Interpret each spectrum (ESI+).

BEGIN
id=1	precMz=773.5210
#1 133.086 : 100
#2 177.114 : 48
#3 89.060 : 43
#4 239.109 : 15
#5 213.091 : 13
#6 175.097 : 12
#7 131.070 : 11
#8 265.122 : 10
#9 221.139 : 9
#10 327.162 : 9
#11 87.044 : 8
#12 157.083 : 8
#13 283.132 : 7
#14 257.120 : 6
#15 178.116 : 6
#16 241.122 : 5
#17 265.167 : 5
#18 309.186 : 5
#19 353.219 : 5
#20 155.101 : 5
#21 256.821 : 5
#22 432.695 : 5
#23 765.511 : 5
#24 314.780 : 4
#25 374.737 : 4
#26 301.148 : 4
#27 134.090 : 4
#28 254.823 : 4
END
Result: Low-mass fragments fit 89.060 C4H9O2+, 87.044 C4H7O2+. Formula: undetermined. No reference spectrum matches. RT = 8.0 min

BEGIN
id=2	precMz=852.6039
#1 852.603 : 100 = C44H86NO14+ (precursor)
#2 133.086 : 69
#3 177.113 : 47
#4 333.279 : 36 = C22H37O2+
#5 89.060 : 24 = C4H9O2+
#6 835.579 : 20 = C44H83O14+ (NH3 lost)
#7 277.217 : 15 = C18H29O2+
#8 221.150 : 14
#9 723.452 : 13 = C36H67O14+
#10 289.253 : 12 = C20H33O+
#11 779.514 : 11 = C40H75O14+ (C4H11N lost)
#12 165.092 : 11
#13 836.580 : 10 = C43H82NO14+ (CH4 lost)
#14 259.206 : 10 = C18H27O+
#15 209.117 : 9 = C12H17O3+
#16 233.190 : 8
#17 334.282 : 8
#18 175.097 : 7
#19 147.081 : 7
#20 265.171 : 7
#21 131.070 : 7
#22 178.117 : 6
#23 724.456 : 5
#24 353.222 : 5
#25 780.517 : 5
#26 134.089 : 5
#27 309.193 : 5 = C14H29O7+
#28 321.242 : 4 = C20H33O3+
END
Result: Ion C44H86NO14+, likely [M+NH4]+ of C44H82O14; structure open. RT = 7.8 min

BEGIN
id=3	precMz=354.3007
#1 90.055 : 100 = C3H8NO2+
#2 121.065 : 30 = C8H9O+
#3 135.115 : 20
#4 95.086 : 12 = C7H11+
#5 227.128 : 10
#6 97.102 : 9 = C7H13+
#7 99.083 : 8
#8 354.303 : 8 = C21H40NO3+ (precursor)
#9 230.144 : 8
#10 80.948 : 7
#11 122.104 : 7
#12 83.087 : 6 = C6H11+
#13 149.132 : 6 = C11H17+
#14 138.905 : 6
#15 352.369 : 6
#16 67.056 : 5 = C5H7+
#17 310.354 : 5
#18 95.052 : 5
#19 198.856 : 5
END
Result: Tentatively the lipid FA 18:1 amide of alanine (C21H39NO3, [M+H]+). RT = 8.1 min

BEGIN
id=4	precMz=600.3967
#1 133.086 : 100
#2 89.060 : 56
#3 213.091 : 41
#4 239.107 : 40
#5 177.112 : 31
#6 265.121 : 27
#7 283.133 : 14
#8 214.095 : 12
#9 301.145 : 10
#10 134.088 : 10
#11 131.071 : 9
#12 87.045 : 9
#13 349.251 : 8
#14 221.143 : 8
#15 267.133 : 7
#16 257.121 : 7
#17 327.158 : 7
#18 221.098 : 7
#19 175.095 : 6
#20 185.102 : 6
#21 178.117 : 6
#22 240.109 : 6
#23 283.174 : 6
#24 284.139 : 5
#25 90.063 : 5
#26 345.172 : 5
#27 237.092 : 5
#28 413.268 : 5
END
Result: Low-mass fragments fit 89.060 C4H9O2+, 87.045 C4H7O2+. Formula: undetermined. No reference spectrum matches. RT = 8.3 min

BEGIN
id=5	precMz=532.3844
#1 277.217 : 100 = C18H29O2+ (*CCOCCOc1ccc(C(C)(C)CC(C)(C)C)cc1)
#2 233.191 : 95
#3 133.086 : 84
#4 165.092 : 60
#5 403.234 : 42 = C20H35O8+ (*c1ccc(OCCOCCOCCOCCOCCOCCOCCO)cc1)
#6 89.060 : 42
#7 121.065 : 38 = C8H9O+
#8 177.113 : 36
#9 515.356 : 29 = C28H51O8+ (NH3 lost)
#10 209.118 : 23 = C12H17O3+
#11 278.220 : 21
#12 234.192 : 14
#13 147.082 : 13
#14 321.242 : 13
#15 404.235 : 12
#16 149.096 : 10 = C10H13O+
#17 516.357 : 10
#18 163.111 : 8 = C11H15O+
#19 315.188 : 7
#20 259.207 : 7 = C18H27O+
#21 166.094 : 6
#22 135.080 : 6 = C9H11O+
#23 359.205 : 6 = C18H31O7+
#24 134.091 : 6
#25 405.233 : 6
#26 175.097 : 6
#27 271.154 : 5 = C14H23O5+
#28 210.119 : 5
END
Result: Likely CC(C)(C)CC(C)(C)c1ccc(OCCOCCOCCOCCOCCOCCOCCO)cc1 (C28H50O8, [M+NH4]+). Class: Benzene and substituted derivatives. RT = 7.8 min.
Chance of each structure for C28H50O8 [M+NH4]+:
- CC(C)(C)CC(C)(C)c1ccc(OCCOCCOCCOCCOCCOCCOCCO)cc1, p=76%
- something else, p=24%

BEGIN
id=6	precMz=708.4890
#1 277.217 : 100 = C18H29O2+
#2 133.087 : 95
#3 233.190 : 67
#4 177.112 : 56
#5 708.489 : 49 = C36H70NO12+ (precursor)
#6 89.060 : 45 = C4H9O2+
#7 691.462 : 33 = C36H67O12+ (NH3 lost)
#8 165.092 : 26
#9 321.244 : 20 = C20H33O3+
#10 278.217 : 17
#11 692.469 : 17
#12 131.071 : 17
#13 147.080 : 16
#14 121.064 : 16 = C8H9O+
#15 149.097 : 14 = C10H13O+
#16 134.089 : 12
#17 259.208 : 11 = C18H27O+
#18 175.097 : 11
#19 209.114 : 11
#20 221.139 : 9
#21 234.193 : 9
#22 191.107 : 8 = C12H15O2+
#23 211.132 : 7 = C12H19O3+
#24 579.347 : 7
#25 279.223 : 6
#26 265.166 : 6 = C12H25O6+
#27 87.045 : 6 = C4H7O2+
#28 693.491 : 5
END
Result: [M+NH4]+ of C36H66O12; a weak lead is Octoxynol-11, CC(C)(C)CC(C)(C)c1ccc(OCCOCCOCCOCCOCCOCCOCCOCCOCCOCCOCCO)cc1 or something close to it. RT = 8.3 min.
Chance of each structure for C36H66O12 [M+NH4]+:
- Octoxynol-11, CC(C)(C)CC(C)(C)c1ccc(OCCOCCOCCOCCOCCOCCOCCOCCOCCOCCOCCO)cc1, p=31%
- CCCCCCCCc1ccc(OCCOCCOCCOCCOCCOCCOCCOCCOCCOCCOCCO)cc1, p=11%
- something else, p=58%

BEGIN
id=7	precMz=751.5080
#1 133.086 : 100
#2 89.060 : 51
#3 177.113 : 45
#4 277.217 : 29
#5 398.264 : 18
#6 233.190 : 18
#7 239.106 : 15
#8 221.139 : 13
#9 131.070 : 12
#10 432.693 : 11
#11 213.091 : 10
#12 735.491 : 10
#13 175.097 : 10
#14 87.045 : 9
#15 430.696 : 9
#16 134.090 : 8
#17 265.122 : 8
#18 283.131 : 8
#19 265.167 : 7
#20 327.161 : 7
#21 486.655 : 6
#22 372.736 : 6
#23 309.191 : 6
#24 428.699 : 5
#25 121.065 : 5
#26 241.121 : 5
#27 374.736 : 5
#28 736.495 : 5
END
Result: Low-mass fragments fit 89.060 C4H9O2+, 87.045 C4H7O2+. Formula: undetermined. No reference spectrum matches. RT = 8.1 min

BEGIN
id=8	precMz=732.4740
#1 133.086 : 100
#2 89.060 : 54 = C4H9O2+
#3 177.112 : 40
#4 239.106 : 21 = C16H15O2+
#5 221.141 : 14
#6 357.871 : 14
#7 175.096 : 13
#8 362.825 : 13
#9 213.091 : 12 = C14H13O2+
#10 134.090 : 10
#11 359.871 : 10
#12 360.829 : 9
#13 257.117 : 9 = C16H17O3+
#14 87.044 : 9 = C4H7O2+
#15 131.071 : 9
#16 265.124 : 8 = C18H17O2+
#17 240.113 : 7
#18 304.866 : 7
#19 355.874 : 6
#20 309.187 : 6 = C21H25O2+
#21 327.159 : 6 = C20H23O4+
#22 178.114 : 6
#23 254.823 : 6
#24 241.120 : 5
#25 283.136 : 5
#26 361.867 : 5
#27 439.296 : 5
#28 301.143 : 5 = C18H21O4+
END
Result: Best ion formula, uncertain: C34H70NO15+. RT = 8.1 min

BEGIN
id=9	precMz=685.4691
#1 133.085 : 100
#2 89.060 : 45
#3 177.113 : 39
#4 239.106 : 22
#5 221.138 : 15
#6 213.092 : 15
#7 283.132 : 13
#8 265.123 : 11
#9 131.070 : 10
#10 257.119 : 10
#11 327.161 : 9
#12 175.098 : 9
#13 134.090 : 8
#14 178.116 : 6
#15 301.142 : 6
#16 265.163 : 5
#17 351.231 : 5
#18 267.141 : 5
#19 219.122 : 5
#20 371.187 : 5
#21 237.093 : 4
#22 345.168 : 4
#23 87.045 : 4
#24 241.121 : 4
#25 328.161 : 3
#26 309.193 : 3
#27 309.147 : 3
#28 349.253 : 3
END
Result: Low-mass fragments fit 89.060 C4H9O2+. Formula candidates: C34H69O13+ 0.08. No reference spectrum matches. RT = 8.1 min

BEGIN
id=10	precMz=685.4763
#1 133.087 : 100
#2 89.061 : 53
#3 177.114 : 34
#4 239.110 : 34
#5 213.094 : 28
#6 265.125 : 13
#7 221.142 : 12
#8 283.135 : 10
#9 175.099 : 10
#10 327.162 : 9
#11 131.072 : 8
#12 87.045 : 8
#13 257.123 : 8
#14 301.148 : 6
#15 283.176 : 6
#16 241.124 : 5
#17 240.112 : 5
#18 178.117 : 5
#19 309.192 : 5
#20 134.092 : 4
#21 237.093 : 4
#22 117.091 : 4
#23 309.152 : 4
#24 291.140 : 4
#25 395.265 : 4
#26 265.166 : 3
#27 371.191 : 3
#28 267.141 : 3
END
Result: Low-mass fragments fit 89.061 C4H9O2+, 87.045 C4H7O2+. Formula: undetermined. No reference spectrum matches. RT = 8.1 min

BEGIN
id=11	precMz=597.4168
#1 133.086 : 100
#2 89.060 : 47 = C4H9O2+
#3 213.091 : 35 = C14H13O2+
#4 239.108 : 30 = C16H15O2+
#5 177.112 : 30
#6 265.123 : 15 = C18H17O2+
#7 283.133 : 14 = C18H19O3+
#8 257.116 : 13 = C16H17O3+
#9 327.162 : 9
#10 240.110 : 9
#11 301.143 : 8 = C18H21O4+
#12 237.089 : 8
#13 131.070 : 8
#14 134.090 : 7
#15 214.094 : 6
#16 87.045 : 6 = C4H7O2+
#17 309.149 : 5
#18 175.096 : 5
#19 395.264 : 5 = C19H39O8+
#20 221.138 : 5
#21 241.120 : 4
#22 211.072 : 4
#23 345.167 : 4
#24 215.101 : 4
#25 254.213 : 4
#26 371.184 : 4
#27 325.216 : 3
#28 351.232 : 3
END
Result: Best ion formula, uncertain: C30H61O11+. RT = 8.3 min

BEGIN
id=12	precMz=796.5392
#1 133.086 : 100
#2 177.113 : 61
#3 277.215 : 60 = C18H29O2+
#4 796.541 : 58 = C40H78NO14+ (precursor)
#5 89.060 : 47 = C4H9O2+
#6 233.191 : 30
#7 779.518 : 25 = C40H75O14+ (NH3 lost)
#8 131.071 : 18
#9 221.140 : 14
#10 87.045 : 14 = C4H7O2+
#11 321.241 : 13 = C20H33O3+
#12 165.091 : 12
#13 175.096 : 10
#14 278.220 : 10
#15 239.106 : 10 = C16H15O2+
#16 780.516 : 9 = C39H74NO14+ (CH4 lost)
#17 259.206 : 9 = C18H27O+
#18 121.063 : 8
#19 309.149 : 7 = C20H21O3+
#20 327.158 : 7 = C20H23O4+
#21 234.196 : 7
#22 257.117 : 6 = C16H17O3+
#23 283.133 : 6 = C18H19O3+
#24 265.166 : 6 = C12H25O6+
#25 263.147 : 6
#26 147.080 : 6
#27 178.115 : 6
#28 327.203 : 6 = C14H31O8+
END
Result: [M+NH4]+ of C40H74O14; a weak lead is Triton X-100.13, CC(C)(C)CC(C)(C)c1ccc(OCCOCCOCCOCCOCCOCCOCCOCCOCCOCCOCCOCCOCCO)cc1 or something close to it. RT = 8.1 min.
Chance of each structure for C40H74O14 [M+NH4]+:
- Triton X-100.13, CC(C)(C)CC(C)(C)c1ccc(OCCOCCOCCOCCOCCOCCOCCOCCOCCOCCOCCOCCOCCO)cc1, p=32%
- CCCCCCCCc1ccc(OCCOCCOCCOCCOCCOCCOCCOCCOCCOCCOCCOCCOCCO)cc1, p=11%
- something else, p=57%

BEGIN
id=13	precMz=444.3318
#1 121.065 : 100 = C8H9O+
#2 315.180 : 69 = C16H27O6+
#3 165.091 : 64
#4 233.189 : 59
#5 277.216 : 47
#6 209.119 : 34 = C12H17O3+
#7 133.087 : 25
#8 89.060 : 25
#9 227.129 : 20 = C12H19O4+
#10 177.112 : 18
#11 147.080 : 17
#12 271.152 : 12
#13 316.187 : 11
#14 234.199 : 9
#15 138.902 : 8
#16 148.083 : 8
#17 82.946 : 8
#18 119.050 : 8 = C8H7O+
#19 90.065 : 7
#20 428.316 : 7
#21 150.068 : 7
#22 135.080 : 7 = C9H11O+
#23 150.098 : 6
#24 122.068 : 6
#25 278.215 : 6
#26 166.094 : 6
#27 427.314 : 6
#28 135.116 : 5 = C10H15+
END
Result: [M+NH4]+ of C24H42O6; best candidate, uncertain: CC(C)(C)CC(C)(C)c1ccc(OCCOCCOCCOCCOCCO)cc1. Class: Benzene and substituted derivatives. RT = 8.0 min.
Chance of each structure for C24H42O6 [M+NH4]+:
- CC(C)(C)CC(C)(C)c1ccc(OCCOCCOCCOCCOCCO)cc1, p=68%
- CCCCCC(C)(C)c1ccc(OCCOCCOCCOCCOCCO)cc1, p=4%
- something else, p=28%

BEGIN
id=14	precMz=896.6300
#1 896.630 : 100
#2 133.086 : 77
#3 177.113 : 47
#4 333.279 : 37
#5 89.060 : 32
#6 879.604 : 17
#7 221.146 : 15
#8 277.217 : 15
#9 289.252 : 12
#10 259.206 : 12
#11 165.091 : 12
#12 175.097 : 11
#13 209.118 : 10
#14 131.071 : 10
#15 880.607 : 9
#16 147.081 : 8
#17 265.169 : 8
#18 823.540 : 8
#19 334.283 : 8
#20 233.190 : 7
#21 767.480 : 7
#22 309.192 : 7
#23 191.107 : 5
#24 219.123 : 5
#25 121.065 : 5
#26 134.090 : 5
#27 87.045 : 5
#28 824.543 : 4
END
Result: Losses from the precursor: NH3 to 879.604. Low-mass fragments fit 89.060 C4H9O2+, 87.045 C4H7O2+. Formula: undetermined. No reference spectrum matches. RT = 7.8 min

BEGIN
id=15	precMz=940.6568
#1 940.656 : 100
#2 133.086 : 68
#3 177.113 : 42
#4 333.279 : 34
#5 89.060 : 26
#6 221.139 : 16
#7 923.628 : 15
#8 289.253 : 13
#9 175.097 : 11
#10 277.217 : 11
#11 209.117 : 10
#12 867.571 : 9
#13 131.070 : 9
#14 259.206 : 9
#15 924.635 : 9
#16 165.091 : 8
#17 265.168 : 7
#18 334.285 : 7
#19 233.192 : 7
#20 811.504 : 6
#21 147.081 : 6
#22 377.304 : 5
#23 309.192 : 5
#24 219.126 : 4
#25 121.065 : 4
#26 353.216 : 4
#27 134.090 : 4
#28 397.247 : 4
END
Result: Losses from the precursor: NH3 to 923.628. Low-mass fragments fit 89.060 C4H9O2+. Formula: undetermined. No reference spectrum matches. RT = 7.8 min

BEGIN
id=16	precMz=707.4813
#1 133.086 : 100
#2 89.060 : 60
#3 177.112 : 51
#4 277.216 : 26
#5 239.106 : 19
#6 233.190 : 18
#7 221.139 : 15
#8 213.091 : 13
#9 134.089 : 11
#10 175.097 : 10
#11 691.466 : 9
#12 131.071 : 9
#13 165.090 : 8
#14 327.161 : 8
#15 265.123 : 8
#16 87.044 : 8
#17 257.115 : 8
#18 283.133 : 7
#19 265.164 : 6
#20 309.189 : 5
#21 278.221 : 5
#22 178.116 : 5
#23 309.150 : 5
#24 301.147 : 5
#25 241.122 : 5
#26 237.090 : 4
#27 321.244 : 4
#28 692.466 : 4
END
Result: Low-mass fragments fit 89.060 C4H9O2+, 87.044 C4H7O2+. Formula: undetermined. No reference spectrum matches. RT = 8.1 min

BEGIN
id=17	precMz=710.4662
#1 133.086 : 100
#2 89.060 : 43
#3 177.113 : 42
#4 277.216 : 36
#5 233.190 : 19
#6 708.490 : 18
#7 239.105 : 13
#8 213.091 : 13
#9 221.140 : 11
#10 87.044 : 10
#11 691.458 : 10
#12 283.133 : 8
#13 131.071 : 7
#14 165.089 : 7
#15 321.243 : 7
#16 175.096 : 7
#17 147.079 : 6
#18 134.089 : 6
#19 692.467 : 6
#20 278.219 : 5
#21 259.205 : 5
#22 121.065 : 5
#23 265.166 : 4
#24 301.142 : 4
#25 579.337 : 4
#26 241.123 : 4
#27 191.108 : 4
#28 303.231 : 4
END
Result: Low-mass fragments fit 89.060 C4H9O2+, 87.044 C4H7O2+. Formula: undetermined. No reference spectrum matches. RT = 8.1 min

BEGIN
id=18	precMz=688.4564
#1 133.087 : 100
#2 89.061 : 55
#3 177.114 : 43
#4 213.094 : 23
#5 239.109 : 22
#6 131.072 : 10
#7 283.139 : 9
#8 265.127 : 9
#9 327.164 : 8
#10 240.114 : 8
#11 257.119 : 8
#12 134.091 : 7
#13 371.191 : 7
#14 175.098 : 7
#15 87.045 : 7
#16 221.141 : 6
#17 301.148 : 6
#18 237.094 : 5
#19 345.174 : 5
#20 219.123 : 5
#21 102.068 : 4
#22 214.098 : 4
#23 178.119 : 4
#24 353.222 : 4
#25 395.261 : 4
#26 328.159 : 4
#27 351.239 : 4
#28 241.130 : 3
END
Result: Low-mass fragments fit 89.061 C4H9O2+, 87.045 C4H7O2+. Formula: undetermined. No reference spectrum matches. RT = 8.2 min

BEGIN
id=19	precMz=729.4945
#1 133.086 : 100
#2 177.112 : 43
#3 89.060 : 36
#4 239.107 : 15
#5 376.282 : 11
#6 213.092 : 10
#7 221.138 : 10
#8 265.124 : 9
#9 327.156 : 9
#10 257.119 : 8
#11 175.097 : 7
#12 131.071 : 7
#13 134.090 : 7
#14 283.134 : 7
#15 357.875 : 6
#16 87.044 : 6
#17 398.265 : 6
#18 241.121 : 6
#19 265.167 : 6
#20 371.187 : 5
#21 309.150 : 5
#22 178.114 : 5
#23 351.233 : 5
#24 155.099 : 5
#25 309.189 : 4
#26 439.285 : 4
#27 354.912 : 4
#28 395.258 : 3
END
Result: Low-mass fragments fit 89.060 C4H9O2+, 87.044 C4H7O2+. Formula candidates: C43H69O9+ 0.27. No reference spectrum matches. RT = 8.1 min

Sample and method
Mass spectrometer: maXis
Sample: method: C18 RP-UHPLC, Bruker maXis Impact; run type: blank
Dataset: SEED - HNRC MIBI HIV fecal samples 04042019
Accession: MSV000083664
